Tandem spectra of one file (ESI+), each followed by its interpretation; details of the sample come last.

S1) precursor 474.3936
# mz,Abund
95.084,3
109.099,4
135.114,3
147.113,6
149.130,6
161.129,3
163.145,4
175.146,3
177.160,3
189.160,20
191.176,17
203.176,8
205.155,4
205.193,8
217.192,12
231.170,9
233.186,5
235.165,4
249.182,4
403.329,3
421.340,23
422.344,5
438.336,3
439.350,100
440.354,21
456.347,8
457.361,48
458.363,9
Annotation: Tentative composition C30H52NO3+. Another ion of the same compound would help confirm this. RT = 758 s

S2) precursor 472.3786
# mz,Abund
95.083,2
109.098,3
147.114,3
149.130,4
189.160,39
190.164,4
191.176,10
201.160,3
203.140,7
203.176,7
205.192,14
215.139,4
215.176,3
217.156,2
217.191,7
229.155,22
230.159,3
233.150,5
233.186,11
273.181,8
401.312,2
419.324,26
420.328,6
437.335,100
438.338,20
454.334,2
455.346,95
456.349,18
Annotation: The ion is C30H50NO3+. A better scan would help confirm this. RT = 766 s

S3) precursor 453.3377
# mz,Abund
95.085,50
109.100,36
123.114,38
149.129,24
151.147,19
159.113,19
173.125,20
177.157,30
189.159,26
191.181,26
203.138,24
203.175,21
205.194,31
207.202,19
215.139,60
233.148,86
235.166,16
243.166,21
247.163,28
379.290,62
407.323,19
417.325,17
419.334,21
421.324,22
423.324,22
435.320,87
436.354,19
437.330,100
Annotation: Tentative composition C30H45O3+. A better scan would help confirm this. RT = 761 s

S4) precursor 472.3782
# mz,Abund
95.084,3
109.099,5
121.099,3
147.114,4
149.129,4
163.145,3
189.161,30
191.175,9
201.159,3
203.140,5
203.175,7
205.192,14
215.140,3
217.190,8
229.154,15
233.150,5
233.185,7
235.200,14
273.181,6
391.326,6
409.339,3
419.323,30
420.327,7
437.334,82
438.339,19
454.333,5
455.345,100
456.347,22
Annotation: The ion is C30H50NO3+. A better scan would help confirm this. RT = 764 s

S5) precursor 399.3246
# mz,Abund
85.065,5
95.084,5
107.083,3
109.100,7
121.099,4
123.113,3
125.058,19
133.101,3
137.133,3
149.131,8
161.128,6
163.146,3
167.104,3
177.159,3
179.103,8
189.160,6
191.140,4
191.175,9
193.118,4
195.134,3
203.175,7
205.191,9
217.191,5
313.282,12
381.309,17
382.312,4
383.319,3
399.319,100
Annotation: Ranked ion formulas (unconfirmed): C22H43N2O4+ 0.13. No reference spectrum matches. RT = 755 s

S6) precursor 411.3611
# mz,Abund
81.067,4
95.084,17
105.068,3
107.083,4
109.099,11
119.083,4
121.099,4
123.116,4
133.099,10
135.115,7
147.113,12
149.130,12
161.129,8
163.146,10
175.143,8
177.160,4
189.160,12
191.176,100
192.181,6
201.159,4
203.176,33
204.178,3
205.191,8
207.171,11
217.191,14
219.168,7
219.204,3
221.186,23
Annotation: Ranked ion formulas (unconfirmed): C24H47N2O3+ 0.17. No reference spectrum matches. RT = 768 s

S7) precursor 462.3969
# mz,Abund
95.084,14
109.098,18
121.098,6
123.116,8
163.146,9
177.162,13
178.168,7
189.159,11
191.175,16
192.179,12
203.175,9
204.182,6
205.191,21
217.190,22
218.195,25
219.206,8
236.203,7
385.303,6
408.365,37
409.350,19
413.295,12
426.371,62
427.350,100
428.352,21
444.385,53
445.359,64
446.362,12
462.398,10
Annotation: Tentative composition C29H52NO3+. RT = 760 s

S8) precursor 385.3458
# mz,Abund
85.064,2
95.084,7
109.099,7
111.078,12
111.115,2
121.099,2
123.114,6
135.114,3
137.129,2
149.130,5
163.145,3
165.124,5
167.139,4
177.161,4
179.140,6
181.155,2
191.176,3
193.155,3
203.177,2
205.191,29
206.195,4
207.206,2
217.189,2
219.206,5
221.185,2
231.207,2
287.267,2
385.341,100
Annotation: The ion is C27H45O+. A better scan would help confirm this. RT = 754 s

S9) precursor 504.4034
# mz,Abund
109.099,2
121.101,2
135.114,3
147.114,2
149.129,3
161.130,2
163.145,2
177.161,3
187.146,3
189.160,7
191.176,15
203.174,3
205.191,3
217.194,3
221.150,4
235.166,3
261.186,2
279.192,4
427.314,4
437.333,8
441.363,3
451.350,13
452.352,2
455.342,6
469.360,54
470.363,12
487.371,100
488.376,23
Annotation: C31H54NO4+; most likely C31H50O4 as [M+NH4]+. No structure assigned. RT = 754 s

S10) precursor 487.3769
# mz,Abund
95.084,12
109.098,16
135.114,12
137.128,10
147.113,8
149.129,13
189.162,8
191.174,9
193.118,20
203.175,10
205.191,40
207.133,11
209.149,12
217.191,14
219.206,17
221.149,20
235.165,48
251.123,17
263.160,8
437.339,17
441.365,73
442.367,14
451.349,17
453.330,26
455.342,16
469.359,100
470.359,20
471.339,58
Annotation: Ranked ion formulas (unconfirmed): C26H51N2O6+ 0.10. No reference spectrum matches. RT = 757 s

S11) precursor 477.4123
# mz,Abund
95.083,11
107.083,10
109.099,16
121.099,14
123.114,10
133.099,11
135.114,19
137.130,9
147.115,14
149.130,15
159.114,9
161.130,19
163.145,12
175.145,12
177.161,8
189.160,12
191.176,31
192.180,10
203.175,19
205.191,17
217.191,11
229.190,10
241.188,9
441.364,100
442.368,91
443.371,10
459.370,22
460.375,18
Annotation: The ion is C30H54NO3+. What was isolated is the M+1 isotope of that ion. RT = 773 s

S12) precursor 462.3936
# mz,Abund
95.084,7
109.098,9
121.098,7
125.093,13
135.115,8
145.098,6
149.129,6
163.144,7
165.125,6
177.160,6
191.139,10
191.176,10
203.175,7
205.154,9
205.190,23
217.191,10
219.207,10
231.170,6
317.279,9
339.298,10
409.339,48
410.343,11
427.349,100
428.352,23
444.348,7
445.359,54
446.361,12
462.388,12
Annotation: Tentative composition C29H52NO3+. Another ion of the same compound would help confirm this. Some main peaks are unassigned, so the spectrum may be mixed. RT = 772 s

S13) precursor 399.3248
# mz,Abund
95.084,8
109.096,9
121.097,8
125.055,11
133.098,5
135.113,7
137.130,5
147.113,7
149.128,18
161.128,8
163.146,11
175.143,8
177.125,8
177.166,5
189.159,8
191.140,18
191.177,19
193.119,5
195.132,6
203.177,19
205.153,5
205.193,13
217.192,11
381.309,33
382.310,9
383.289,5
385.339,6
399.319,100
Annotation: Ranked ion formulas (unconfirmed): C22H43N2O4+ 0.08. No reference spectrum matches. RT = 759 s

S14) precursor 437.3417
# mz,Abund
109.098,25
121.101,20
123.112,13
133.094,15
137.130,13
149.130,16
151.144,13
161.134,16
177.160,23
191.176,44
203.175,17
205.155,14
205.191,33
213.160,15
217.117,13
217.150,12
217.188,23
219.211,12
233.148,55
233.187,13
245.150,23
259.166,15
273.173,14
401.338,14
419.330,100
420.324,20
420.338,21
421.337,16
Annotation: Mass differences fit H2O to 419.330. Ranked ion formulas (unconfirmed): C25H45N2O4+ 0.13. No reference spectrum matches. RT = 756 s

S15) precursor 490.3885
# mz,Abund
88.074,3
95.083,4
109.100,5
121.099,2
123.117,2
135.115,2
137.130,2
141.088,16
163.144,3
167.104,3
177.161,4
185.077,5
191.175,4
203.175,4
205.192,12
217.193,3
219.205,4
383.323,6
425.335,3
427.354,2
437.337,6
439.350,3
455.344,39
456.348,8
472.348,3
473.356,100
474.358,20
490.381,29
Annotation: The ion is C30H52NO4+. A better scan would help confirm this. RT = 759 s

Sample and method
Organism: Euphorbia platyclada
Mass spectrometer: Maxis II q-TOF
Preparation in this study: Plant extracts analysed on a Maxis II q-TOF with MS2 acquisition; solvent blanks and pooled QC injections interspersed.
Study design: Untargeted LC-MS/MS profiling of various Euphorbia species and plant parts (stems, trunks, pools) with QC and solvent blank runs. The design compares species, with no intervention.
Data set: Various plant parts
